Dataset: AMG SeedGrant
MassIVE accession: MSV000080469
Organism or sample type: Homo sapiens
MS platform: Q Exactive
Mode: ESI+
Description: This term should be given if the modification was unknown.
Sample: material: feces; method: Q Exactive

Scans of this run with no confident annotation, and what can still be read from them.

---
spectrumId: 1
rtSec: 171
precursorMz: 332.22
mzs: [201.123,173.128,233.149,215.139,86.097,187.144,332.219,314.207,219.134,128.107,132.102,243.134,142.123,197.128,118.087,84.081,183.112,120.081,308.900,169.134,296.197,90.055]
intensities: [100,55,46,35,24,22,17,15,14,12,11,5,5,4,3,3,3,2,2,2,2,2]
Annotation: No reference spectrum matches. Formula: undetermined. Fragments with one fitting formula: 128.107 C7H14NO+, 86.097 C5H12N+. Often a marker: 86.097 (leucine or isoleucine immonium); isomers are possible.

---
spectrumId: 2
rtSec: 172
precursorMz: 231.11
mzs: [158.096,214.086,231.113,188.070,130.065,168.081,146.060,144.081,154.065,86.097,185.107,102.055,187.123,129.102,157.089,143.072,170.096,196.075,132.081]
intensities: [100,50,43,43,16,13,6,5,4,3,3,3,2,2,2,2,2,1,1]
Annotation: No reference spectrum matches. Formula: undetermined.

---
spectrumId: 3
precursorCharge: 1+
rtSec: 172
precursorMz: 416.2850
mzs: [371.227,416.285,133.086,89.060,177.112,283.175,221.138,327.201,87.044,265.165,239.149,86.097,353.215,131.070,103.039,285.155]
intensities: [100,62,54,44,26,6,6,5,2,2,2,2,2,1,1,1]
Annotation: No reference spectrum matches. Formula: undetermined. Fragments with one fitting formula: 133.086 C6H13O3+, 89.060 C4H9O2+. Often a marker: 133.086 (polyethylene glycol unit), 89.060 (polyethylene glycol unit); isomers are possible.

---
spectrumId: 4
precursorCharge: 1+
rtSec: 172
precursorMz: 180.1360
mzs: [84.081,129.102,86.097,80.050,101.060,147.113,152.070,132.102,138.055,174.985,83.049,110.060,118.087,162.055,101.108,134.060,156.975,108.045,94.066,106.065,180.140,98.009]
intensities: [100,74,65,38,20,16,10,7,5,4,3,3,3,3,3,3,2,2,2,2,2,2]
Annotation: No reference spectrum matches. Formula: undetermined. Fragments with one fitting formula: 147.113 C6H15N2O2+, 86.097 C5H12N+, 84.081 C5H10N+. Often a marker: 86.097 (leucine or isoleucine immonium), 84.081 (lysine or pipecolate immonium); isomers are possible.

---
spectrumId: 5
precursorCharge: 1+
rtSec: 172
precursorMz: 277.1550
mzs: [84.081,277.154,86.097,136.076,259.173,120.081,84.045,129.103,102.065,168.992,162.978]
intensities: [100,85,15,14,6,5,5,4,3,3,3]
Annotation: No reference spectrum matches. Formula: undetermined. Fragments with one fitting formula: 136.076 C8H10NO+, 120.081 C8H10N+, 86.097 C5H12N+, 84.081 C5H10N+. Often a marker: 84.081 (lysine or pipecolate immonium); isomers are possible.

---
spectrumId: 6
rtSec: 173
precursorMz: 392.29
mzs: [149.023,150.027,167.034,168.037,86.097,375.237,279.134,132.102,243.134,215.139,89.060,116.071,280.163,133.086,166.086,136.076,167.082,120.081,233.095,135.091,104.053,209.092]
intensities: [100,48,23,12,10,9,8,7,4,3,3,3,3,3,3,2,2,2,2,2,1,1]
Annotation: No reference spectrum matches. Formula: undetermined. Fragments with one fitting formula: 132.102 C6H14NO2+, 86.097 C5H12N+.

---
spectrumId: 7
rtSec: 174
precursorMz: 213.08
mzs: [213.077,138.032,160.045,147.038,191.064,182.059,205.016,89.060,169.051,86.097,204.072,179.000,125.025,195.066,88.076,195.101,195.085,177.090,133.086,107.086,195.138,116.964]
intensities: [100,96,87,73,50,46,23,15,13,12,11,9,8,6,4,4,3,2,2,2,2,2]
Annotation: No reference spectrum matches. Formula: undetermined. Fragments with one fitting formula: 89.060 C4H9O2+, 86.097 C5H12N+. Often a marker: 89.060 (polyethylene glycol unit); isomers are possible.

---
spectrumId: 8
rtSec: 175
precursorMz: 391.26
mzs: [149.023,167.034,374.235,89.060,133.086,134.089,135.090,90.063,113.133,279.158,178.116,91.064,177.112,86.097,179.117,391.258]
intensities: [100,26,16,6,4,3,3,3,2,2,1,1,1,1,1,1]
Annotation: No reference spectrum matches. Formula: undetermined. Fragments with one fitting formula: 89.060 C4H9O2+.

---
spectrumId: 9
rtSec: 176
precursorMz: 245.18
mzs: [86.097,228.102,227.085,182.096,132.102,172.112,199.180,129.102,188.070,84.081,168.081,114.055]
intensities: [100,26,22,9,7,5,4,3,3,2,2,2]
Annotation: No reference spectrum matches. Formula: undetermined. Fragments with one fitting formula: 86.097 C5H12N+. Often a marker: 86.097 (leucine or isoleucine immonium); isomers are possible.

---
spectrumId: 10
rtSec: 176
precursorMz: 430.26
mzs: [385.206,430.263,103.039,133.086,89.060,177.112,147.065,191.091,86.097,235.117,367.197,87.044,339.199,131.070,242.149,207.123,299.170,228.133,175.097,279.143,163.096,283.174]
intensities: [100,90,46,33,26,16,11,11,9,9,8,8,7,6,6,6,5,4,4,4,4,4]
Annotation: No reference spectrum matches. Formula: undetermined. Fragments with one fitting formula: 133.086 C6H13O3+, 131.070 C6H11O3+, 103.039 C4H7O3+, 89.060 C4H9O2+, 87.044 C4H7O2+, 86.097 C5H12N+. Often a marker: 133.086 (polyethylene glycol unit), 89.060 (polyethylene glycol unit); isomers are possible.

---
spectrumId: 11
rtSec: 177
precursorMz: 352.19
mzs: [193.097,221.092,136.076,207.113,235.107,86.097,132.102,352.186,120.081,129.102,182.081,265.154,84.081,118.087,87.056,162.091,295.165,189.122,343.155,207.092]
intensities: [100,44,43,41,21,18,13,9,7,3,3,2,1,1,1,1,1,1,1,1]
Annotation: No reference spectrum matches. Formula: undetermined. Fragments with one fitting formula: 136.076 C8H10NO+, 132.102 C6H14NO2+, 120.081 C8H10N+, 86.097 C5H12N+. Often a marker: 136.076 (tyrosine immonium), 86.097 (leucine or isoleucine immonium); isomers are possible.

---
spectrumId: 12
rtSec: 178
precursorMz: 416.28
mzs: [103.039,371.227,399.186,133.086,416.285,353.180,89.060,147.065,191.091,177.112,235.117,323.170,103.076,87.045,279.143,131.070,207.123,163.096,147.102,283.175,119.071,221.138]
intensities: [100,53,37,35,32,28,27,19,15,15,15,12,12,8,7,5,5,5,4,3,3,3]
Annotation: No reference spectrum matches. Formula: undetermined. Fragments with one fitting formula: 133.086 C6H13O3+, 131.070 C6H11O3+, 103.076 C5H11O2+, 103.039 C4H7O3+, 89.060 C4H9O2+, 87.045 C4H7O2+. Often a marker: 133.086 (polyethylene glycol unit), 89.060 (polyethylene glycol unit); isomers are possible.

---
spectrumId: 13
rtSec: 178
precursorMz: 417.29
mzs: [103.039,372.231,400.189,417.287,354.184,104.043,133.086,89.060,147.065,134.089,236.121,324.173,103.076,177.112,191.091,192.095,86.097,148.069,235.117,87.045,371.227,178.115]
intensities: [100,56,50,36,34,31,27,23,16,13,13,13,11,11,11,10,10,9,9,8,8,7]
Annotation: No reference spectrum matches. Formula: undetermined. Fragments with one fitting formula: 133.086 C6H13O3+, 103.076 C5H11O2+, 103.039 C4H7O3+, 89.060 C4H9O2+, 87.045 C4H7O2+, 86.097 C5H12N+. Often a marker: 133.086 (polyethylene glycol unit), 89.060 (polyethylene glycol unit); isomers are possible.

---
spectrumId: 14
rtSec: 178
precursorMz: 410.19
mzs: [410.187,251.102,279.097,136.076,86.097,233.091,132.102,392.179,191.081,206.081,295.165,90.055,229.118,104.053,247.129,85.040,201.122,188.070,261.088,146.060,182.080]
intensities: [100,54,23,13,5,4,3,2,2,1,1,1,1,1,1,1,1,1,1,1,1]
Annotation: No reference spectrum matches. Formula: undetermined. Fragments with one fitting formula: 136.076 C8H10NO+, 132.102 C6H14NO2+, 86.097 C5H12N+. Often a marker: 136.076 (tyrosine immonium); isomers are possible.

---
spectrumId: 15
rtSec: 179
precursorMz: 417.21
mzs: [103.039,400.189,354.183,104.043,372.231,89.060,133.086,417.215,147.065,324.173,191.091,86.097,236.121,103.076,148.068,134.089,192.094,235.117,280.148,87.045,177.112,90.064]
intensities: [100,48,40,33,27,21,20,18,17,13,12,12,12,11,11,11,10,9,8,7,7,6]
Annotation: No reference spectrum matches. Formula: undetermined. Fragments with one fitting formula: 133.086 C6H13O3+, 103.076 C5H11O2+, 103.039 C4H7O3+, 89.060 C4H9O2+, 87.045 C4H7O2+, 86.097 C5H12N+. Often a marker: 133.086 (polyethylene glycol unit), 89.060 (polyethylene glycol unit); isomers are possible.

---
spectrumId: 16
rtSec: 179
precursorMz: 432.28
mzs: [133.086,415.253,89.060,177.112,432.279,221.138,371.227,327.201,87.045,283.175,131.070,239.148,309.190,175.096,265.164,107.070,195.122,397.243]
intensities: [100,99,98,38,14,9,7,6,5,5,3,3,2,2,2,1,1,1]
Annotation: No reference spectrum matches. Formula: undetermined. Fragments with one fitting formula: 133.086 C6H13O3+, 89.060 C4H9O2+. Often a marker: 133.086 (polyethylene glycol unit), 89.060 (polyethylene glycol unit); isomers are possible.

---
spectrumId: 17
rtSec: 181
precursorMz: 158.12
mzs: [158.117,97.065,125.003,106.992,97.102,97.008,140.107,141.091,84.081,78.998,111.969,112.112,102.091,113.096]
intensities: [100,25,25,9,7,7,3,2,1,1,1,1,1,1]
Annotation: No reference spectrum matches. Formula: undetermined.

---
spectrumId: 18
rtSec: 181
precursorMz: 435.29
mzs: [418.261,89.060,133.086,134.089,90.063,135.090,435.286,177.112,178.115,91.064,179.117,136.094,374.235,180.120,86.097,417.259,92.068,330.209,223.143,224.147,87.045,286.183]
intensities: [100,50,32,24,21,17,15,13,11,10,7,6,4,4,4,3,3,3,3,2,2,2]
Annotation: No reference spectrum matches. Formula: undetermined. Fragments with one fitting formula: 133.086 C6H13O3+, 89.060 C4H9O2+. Often a marker: 133.086 (polyethylene glycol unit), 89.060 (polyethylene glycol unit); isomers are possible.

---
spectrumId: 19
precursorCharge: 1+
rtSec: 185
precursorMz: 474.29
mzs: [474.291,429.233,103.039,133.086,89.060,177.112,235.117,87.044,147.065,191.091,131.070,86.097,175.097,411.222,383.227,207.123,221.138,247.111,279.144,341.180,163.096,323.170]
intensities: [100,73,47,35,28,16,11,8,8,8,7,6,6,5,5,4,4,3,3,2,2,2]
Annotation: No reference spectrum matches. Formula: undetermined. Fragments with one fitting formula: 133.086 C6H13O3+, 131.070 C6H11O3+, 103.039 C4H7O3+, 89.060 C4H9O2+, 87.044 C4H7O2+, 86.097 C5H12N+. Often a marker: 133.086 (polyethylene glycol unit), 89.060 (polyethylene glycol unit); isomers are possible.

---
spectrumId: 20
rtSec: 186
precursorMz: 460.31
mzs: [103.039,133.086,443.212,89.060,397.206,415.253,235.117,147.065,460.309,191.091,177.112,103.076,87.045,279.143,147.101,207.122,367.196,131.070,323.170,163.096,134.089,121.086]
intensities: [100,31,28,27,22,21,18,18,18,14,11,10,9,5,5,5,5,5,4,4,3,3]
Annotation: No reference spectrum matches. Formula: undetermined. Fragments with one fitting formula: 147.101 C7H15O3+, 133.086 C6H13O3+, 103.076 C5H11O2+, 103.039 C4H7O3+, 89.060 C4H9O2+, 87.045 C4H7O2+. Often a marker: 133.086 (polyethylene glycol unit), 89.060 (polyethylene glycol unit); isomers are possible.

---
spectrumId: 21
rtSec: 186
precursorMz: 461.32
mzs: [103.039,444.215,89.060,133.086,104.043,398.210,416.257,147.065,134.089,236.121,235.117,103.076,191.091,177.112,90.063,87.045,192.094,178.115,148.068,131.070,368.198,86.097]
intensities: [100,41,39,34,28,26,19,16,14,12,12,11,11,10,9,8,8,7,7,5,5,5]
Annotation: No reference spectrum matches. Formula: undetermined. Fragments with one fitting formula: 133.086 C6H13O3+, 131.070 C6H11O3+, 103.076 C5H11O2+, 103.039 C4H7O3+, 89.060 C4H9O2+, 87.045 C4H7O2+. Often a marker: 133.086 (polyethylene glycol unit), 89.060 (polyethylene glycol unit); isomers are possible.

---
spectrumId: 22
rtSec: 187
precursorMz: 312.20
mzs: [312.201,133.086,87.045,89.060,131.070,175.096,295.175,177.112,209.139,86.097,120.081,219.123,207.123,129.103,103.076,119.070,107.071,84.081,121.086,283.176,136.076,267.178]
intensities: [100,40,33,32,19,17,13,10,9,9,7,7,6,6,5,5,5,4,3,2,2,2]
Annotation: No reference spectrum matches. Formula: undetermined. Fragments with one fitting formula: 136.076 C8H10NO+, 133.086 C6H13O3+, 129.103 C6H13N2O+, 120.081 C8H10N+, 119.070 C5H11O3+, 107.071 C4H11O3+, 103.076 C5H11O2+, 89.060 C4H9O2+, 87.045 C4H7O2+, 86.097 C5H12N+, 84.081 C5H10N+. Often a marker: 133.086 (polyethylene glycol unit), 120.081 (phenylalanine immonium), 89.060 (polyethylene glycol unit); isomers are possible.
